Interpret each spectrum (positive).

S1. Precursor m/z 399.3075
(311.2943 299) "C20H39O2+"
(312.2971 65)
(399.3076 999) "C21H44NaO5+ (precursor)"
Annotation: [M+Na]+ of C21H44O5; a weak lead is 2-[2-[2-(2-tridecan-7-yloxyethoxy)ethoxy]ethoxy]ethanol, CCCCCCC(CCCCCC)OCCOCCOCCOCCO or something close to it. Likely class: Organooxygen compounds. Another ion of the same compound would help confirm this. Estimated probability 0.52. tR 555 s.

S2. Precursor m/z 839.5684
(221.1359 15) "C10H21O5+"
(835.6229 14)
(839.5684 999) "C41H84NaO15+ (precursor)"
Annotation: C41H84NaO15+; most likely C41H84O15 as [M+Na]+. No structure assigned. Another ion of the same compound would help confirm this. Estimated probability 0.82. tR 555 s.

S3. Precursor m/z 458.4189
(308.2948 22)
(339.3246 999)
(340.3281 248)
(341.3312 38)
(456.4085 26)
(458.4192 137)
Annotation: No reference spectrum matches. Ranked ion formulas (unconfirmed): C27H56NO4+ (68% of fragment height). tR 566 s.

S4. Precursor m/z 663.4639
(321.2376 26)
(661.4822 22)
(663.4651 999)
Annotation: [M+Na]+ of C33H68O11; a weak lead is CCCCCCCCCCCCOCCOCCCOCCOCCOCCOCCOCCOCCOCCOCCO or something close to it. Likely class: Organooxygen compounds. Another ion of the same compound would help confirm this. Estimated probability 0.50. tR 553 s.

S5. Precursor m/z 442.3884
(309.2776 999) "C20H37O2+"
(310.2812 205)
(323.2939 63) "C21H39O2+"
(324.3244 56) "C21H42NO+"
(442.3876 191) "C26H52NO4+ (precursor)"
Annotation: Best ion formula, uncertain: C26H52NO4+. This scan alone may not settle the call. Estimated probability 0.87. tR 523 s.

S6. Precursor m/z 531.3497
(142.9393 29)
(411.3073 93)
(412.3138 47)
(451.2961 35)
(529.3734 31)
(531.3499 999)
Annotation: [M+Na]+ of C26H52O9; a weak lead is CCCCCCCCCCCCOCCOCCOCCOCCOCCOCCOCC(=O)O or something close to it. Likely class: Carboxylic acids and derivatives. This scan alone may not settle the call. Estimated probability 0.62. tR 516 s.
Chance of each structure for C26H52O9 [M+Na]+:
CCCCCCCCCCCCOCCOCCOCCOCCOCCOCCOCC(=O)O 0.62
none of these 0.38

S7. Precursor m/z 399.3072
(309.2801 20) "C20H37O2+"
(311.2934 410) "C20H39O2+"
(312.2966 76)
(399.3079 999) "C21H44NaO5+ (precursor)"
Annotation: [M+Na]+ of C21H44O5; a weak lead is 2-[2-[2-(2-tridecan-7-yloxyethoxy)ethoxy]ethoxy]ethanol, CCCCCCC(CCCCCC)OCCOCCOCCOCCO or something close to it. Likely class: Organooxygen compounds. Another ion of the same compound would help confirm this. Estimated probability 0.52. tR 553 s.

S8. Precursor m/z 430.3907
(311.2955 999) "C20H39O2+"
(311.8731 12)
(312.2977 258)
(313.3005 26)
(324.3256 87) "C21H42NO+"
(325.3289 87)
(326.3311 13)
(430.3892 122) "C25H52NO4+ (precursor)"
Annotation: [M]+ of C25H52NO4; a weak lead is bis(2-hydroxyethyl)-methyl-(2-octadecanoyloxyethyl)azanium, CCCCCCCCCCCCCCCCCC(=O)OCC[N+](C)(CCO)CCO or something close to it. Estimated probability 0.61. tR 527 s.
Chance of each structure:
bis(2-hydroxyethyl)-methyl-(2-octadecanoyloxyethyl)azanium, CCCCCCCCCCCCCCCCCC(=O)OCC[N+](C)(CCO)CCO as [M]+ 0.61
2-(2-prop-2-enoxyethoxy)ethyl octadecanoate, C=CCOCCOCCOC(=O)CCCCCCCCCCCCCCCCC as [M+NH4]+ 0.04
2-[2-[2-(methylamino)ethoxy]ethoxy]ethyl octadecanoate, CCCCCCCCCCCCCCCCCC(=O)OCCOCCOCCNC as [M+H]+ 0.03
none of these 0.32

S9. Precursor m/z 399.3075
(311.2931 380) "C20H39O2+"
(312.2953 59)
(399.3084 999) "C21H44NaO5+ (precursor)"
Annotation: [M+Na]+ of C21H44O5; a weak lead is 2-[2-[2-(2-tridecan-7-yloxyethoxy)ethoxy]ethoxy]ethanol, CCCCCCC(CCCCCC)OCCOCCOCCOCCO or something close to it. Likely class: Organooxygen compounds. Another ion of the same compound would help confirm this. Estimated probability 0.52. tR 556 s.

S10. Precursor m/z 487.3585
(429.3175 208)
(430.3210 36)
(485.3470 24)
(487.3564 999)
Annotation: C25H52NaO7+; most likely C25H52O7 as [M+Na]+. No structure assigned. Another ion of the same compound would help confirm this. Estimated probability 0.72. tR 541 s.

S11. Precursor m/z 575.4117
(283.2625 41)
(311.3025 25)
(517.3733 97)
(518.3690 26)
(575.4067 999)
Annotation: Composition C29H60NaO9+; not identified further. Another ion of the same compound would help confirm this. tR 538 s.

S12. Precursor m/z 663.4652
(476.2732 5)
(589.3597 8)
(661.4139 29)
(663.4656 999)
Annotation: Composition C33H68NaO11+; not identified further. Another ion of the same compound would help confirm this. tR 562 s.

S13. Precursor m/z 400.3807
(311.2961 999) "C20H39O2+"
(311.8726 34)
(312.2978 482)
(313.3001 45)
(400.3784 199) "C24H50NO3+ (precursor)"
Annotation: [M]+ of C24H50NO3; a weak lead is 2-hydroxyethyl-dimethyl-(2-octadecanoyloxyethyl)azanium, CCCCCCCCCCCCCCCCCC(=O)OCC[N+](C)(C)CCO or something close to it. Estimated probability 0.59. tR 536 s.
Chance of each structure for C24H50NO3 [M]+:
2-hydroxyethyl-dimethyl-(2-octadecanoyloxyethyl)azanium, CCCCCCCCCCCCCCCCCC(=O)OCC[N+](C)(C)CCO 0.59
none of these 0.41

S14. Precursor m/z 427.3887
(311.2947 999) "C20H39O2+"
(312.2973 30)
(324.3262 594) "C21H42NO+"
(325.3290 109)
(326.3318 14)
Annotation: [M+H]+ of C25H50N2O3; a weak lead is carboxymethyl-dimethyl-[3-(octadecanoylamino)propyl]azanium, CCCCCCCCCCCCCCCCCC(=O)NCCC[N+](C)(C)CC(=O)[O-] or something close to it. Estimated probability 0.53. tR 526 s.
Chance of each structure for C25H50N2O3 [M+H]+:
carboxymethyl-dimethyl-[3-(octadecanoylamino)propyl]azanium, CCCCCCCCCCCCCCCCCC(=O)NCCC[N+](C)(C)CC(=O)[O-] 0.53
none of these 0.47

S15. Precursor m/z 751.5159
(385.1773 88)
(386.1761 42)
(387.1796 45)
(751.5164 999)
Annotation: Best ion formula, uncertain: C37H76NaO13+. Another ion of the same compound would help confirm this. tR 550 s.

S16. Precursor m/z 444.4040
(311.2935 999) "C20H39O2+"
(312.2963 232)
(313.2990 33)
(325.3127 25)
(444.4026 94) "C26H54NO4+ (precursor)"
Annotation: Best ion formula, uncertain: C26H54NO4+. Estimated probability 0.68. tR 553 s.
Chance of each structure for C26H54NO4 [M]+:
CCCCCCCCCCCCCCCCCC(=O)OCC[N+](C)(C)CCOCCO (in silico) 0.11
none of these 0.89

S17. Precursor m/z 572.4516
(125.0949 25)
(215.1278 819) "C11H19O4+"
(216.1306 120)
(217.1374 28)
(227.1985 15)
(283.2627 999) "C18H35O2+"
(284.2649 277)
(285.2664 52)
(572.4515 272) "C32H62NO7+ (precursor)"
Annotation: Best ion formula, uncertain: C32H62NO7+. Estimated probability 0.67. tR 520 s.
Chance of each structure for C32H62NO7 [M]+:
CCCCCCCCCCCCCCCC(=O)OCC[N+](C)(CCO)CCOC(=O)CCCCCCCC(=O)O (in silico) 0.14
none of these 0.86

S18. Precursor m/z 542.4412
(107.0859 13)
(109.1006 10)
(125.0949 32)
(171.1022 15)
(215.1273 924) "C11H19O4+"
(216.1302 126)
(217.1320 27)
(283.2623 999) "C18H35O2+"
(284.2657 209)
(285.2676 22)
(542.4407 237) "C31H60NO6+ (precursor)"
Annotation: Best ion formula, uncertain: C31H60NO6+. Estimated probability 0.67. tR 528 s.
Chance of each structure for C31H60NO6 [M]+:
CCCCCCCCCCCCCCCC(=O)OCC[N+](C)(C)CCOC(=O)CCCCCCCC(=O)O (in silico) 0.15
none of these 0.85

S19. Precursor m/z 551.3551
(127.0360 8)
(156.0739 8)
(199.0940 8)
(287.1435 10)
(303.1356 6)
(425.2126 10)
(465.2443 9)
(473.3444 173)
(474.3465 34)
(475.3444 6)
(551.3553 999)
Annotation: Best ion formula, uncertain: C29H52NaO8+. tR 526 s.

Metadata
Source given for the study: Homo sapiens
MS platform: maXis
Preparation in this study: Dust extracts analysed by reversed-phase LC on a Bruker maXis QTOF, positive mode data-dependent MS/MS, m/z 50-2000, 16 min gradient.
Material: child mattress dust
Health: no asthma
Dataset: Mattress Dust
Tags: asthma
MassIVE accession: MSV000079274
